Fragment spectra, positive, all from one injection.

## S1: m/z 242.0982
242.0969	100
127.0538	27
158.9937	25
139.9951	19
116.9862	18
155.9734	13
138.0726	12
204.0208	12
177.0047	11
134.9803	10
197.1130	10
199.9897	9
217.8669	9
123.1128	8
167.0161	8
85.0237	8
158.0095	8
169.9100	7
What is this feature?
Fragments with one fitting formula: 127.0538 C10H7+. Elutes at 2.1 min.

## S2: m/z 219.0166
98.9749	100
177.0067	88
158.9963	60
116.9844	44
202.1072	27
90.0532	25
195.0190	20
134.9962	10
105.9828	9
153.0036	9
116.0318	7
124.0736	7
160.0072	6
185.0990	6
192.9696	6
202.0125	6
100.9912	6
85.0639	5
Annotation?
Reads as metal adduct ion. (p = 0.79). Elutes at 2.1 min.

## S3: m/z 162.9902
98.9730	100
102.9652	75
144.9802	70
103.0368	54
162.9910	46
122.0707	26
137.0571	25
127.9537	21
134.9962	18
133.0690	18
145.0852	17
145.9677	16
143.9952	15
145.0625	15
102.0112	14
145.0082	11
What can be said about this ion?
Reads as inorganic or metal-containing ion. This scan alone may not settle the call. (p = 0.78). Elutes at 2.1 min.

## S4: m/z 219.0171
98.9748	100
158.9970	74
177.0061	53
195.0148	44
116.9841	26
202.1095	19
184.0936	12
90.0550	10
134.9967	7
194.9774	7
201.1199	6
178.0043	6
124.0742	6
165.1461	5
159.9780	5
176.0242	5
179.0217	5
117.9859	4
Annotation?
Reads as metal adduct ion. (p = 0.79). Elutes at 2.1 min.

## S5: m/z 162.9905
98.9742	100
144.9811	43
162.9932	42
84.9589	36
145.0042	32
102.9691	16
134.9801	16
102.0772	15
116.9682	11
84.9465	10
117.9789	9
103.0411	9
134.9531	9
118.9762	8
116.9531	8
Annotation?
Reads as inorganic or metal-containing ion. (p = 0.80). Elutes at 2.1 min.

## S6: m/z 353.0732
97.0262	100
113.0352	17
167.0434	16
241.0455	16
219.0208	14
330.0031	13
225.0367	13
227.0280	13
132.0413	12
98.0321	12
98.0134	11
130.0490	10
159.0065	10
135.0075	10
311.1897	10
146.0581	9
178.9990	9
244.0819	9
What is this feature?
Fragments with one fitting formula: 130.0490 C5H8NO3+. Ranked ion formulas (unconfirmed): C16H12F3N2O4+ 0.18. Elutes at 2.2 min.

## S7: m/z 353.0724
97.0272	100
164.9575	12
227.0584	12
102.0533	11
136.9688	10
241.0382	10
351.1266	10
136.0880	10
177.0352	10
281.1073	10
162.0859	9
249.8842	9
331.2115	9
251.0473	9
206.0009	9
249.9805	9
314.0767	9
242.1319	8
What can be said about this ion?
Fragments with one fitting formula: 102.0533 C4H8NO2+. Ranked ion formulas (unconfirmed): C14H17N4O3S2+ 0.15. Elutes at 2.2 min.

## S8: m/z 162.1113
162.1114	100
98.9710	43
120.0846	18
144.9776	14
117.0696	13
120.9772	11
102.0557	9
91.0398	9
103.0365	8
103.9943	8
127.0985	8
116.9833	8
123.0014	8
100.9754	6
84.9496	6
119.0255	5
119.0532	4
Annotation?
Neutral losses: C3H9N to 103.0365. Fragments with one fitting formula: 102.0557 C4H8NO2+. Elutes at 2.2 min.

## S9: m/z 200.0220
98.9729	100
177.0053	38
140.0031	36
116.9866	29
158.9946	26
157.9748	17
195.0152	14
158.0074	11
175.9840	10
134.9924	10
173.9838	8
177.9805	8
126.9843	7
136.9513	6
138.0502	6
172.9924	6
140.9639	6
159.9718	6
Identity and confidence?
Likely calcium adduct ion: CaC6H10NO4+. (p = 0.97). Elutes at 2.3 min.

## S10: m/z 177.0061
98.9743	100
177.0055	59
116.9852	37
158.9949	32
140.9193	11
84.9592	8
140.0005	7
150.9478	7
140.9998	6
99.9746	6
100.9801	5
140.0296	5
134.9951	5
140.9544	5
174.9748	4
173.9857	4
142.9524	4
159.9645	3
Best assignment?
Reads as inorganic or metal-containing ion. (p = 0.80). Elutes at 2.3 min.

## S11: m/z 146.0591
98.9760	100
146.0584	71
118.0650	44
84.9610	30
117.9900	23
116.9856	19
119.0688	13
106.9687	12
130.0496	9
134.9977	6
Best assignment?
Neutral losses: CO to 118.0650. Ion formula probably C9H8NO+. May be an in-source fragment. Much of the strong signal is not assigned to this ion. Elutes at 2.3 min.

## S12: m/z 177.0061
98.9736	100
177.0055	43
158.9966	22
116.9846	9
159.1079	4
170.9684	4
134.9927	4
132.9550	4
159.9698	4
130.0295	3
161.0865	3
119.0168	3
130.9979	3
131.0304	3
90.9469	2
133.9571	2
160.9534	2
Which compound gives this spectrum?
Reads as inorganic or metal-containing ion. (p = 0.80). Elutes at 2.3 min.

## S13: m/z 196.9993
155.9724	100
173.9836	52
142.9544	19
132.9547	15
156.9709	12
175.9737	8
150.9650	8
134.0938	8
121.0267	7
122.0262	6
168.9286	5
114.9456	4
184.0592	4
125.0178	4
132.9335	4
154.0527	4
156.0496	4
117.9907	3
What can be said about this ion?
Reads as inorganic or metal-containing ion. (p = 0.80). Elutes at 2.3 min.

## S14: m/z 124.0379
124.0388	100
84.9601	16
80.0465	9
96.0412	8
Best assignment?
Ion formula probably C6H6NO2+. This scan alone may not settle the call. Elutes at 2.3 min.

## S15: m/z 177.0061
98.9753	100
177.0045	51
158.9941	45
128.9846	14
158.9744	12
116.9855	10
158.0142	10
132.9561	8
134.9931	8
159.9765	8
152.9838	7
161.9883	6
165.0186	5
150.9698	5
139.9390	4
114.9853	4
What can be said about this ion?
Reads as inorganic or metal-containing ion. (p = 0.80). Elutes at 2.3 min.

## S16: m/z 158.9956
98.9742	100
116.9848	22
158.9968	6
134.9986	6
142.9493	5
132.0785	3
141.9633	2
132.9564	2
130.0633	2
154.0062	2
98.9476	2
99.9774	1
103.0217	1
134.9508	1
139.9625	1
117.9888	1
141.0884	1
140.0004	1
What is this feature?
Reads as inorganic or metal-containing ion. (p = 0.80). Elutes at 2.3 min.

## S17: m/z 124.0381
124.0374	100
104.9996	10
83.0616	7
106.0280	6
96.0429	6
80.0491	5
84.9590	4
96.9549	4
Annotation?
Neutral losses: H2O to 106.0280, CO to 96.0429, CO2 to 80.0491. Ion formula probably C6H6NO2+. Elutes at 2.3 min.

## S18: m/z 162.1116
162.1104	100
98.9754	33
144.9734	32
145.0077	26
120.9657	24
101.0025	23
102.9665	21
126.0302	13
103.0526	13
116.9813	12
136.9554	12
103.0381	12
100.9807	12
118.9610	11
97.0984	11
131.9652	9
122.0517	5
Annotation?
Neutral losses: C3H9N to 103.0381. Fragments with one fitting formula: 103.0381 C4H7O3+. Elutes at 2.3 min.

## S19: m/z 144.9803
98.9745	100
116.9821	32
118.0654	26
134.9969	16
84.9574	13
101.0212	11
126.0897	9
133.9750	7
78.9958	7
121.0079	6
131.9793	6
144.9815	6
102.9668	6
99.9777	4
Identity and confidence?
Reads as inorganic or metal-containing ion. (p = 0.80). Elutes at 2.3 min.

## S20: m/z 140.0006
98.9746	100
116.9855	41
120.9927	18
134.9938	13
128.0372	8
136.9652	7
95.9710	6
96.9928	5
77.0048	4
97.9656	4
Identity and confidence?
Reads as inorganic or metal-containing ion. (p = 0.80). Elutes at 2.4 min.

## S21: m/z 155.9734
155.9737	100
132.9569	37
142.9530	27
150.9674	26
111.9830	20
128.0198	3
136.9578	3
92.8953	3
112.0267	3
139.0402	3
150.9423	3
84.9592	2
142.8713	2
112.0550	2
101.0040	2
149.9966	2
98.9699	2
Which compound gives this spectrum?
Reads as inorganic or metal-containing ion. (p = 0.80). Elutes at 2.4 min.

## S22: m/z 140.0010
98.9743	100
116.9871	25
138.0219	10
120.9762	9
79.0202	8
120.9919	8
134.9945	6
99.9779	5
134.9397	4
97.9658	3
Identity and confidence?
Reads as inorganic or metal-containing ion. (p = 0.80). Elutes at 2.4 min.

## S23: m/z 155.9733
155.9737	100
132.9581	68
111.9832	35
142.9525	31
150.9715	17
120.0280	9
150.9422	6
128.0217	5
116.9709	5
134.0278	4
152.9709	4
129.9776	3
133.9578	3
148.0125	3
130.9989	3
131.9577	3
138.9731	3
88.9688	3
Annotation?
Reads as inorganic or metal-containing ion. (p = 0.80). Elutes at 2.4 min.

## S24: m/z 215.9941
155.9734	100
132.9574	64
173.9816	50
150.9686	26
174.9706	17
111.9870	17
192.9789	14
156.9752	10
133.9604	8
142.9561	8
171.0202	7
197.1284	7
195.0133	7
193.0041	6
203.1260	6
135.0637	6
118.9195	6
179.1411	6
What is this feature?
Reads as inorganic or metal-containing ion. (p = 0.80). Elutes at 2.4 min.

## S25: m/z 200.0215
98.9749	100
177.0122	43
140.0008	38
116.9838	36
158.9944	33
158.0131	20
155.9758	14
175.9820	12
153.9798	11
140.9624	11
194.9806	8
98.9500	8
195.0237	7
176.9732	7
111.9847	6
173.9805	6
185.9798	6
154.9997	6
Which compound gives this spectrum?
Likely calcium adduct ion: CaC6H10NO4+. This scan alone may not settle the call. (p = 0.94). Elutes at 2.4 min.

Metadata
Sample origin: Mus musculus
MS platform: Bruker impact HD (Q-TOF)
Study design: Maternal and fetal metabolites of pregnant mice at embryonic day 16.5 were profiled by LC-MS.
Sample: time: embryonic day 16.5
Data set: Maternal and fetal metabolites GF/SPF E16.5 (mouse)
Keywords: Fetomaternal, Germ-Free, Pregnancy, Microbiome
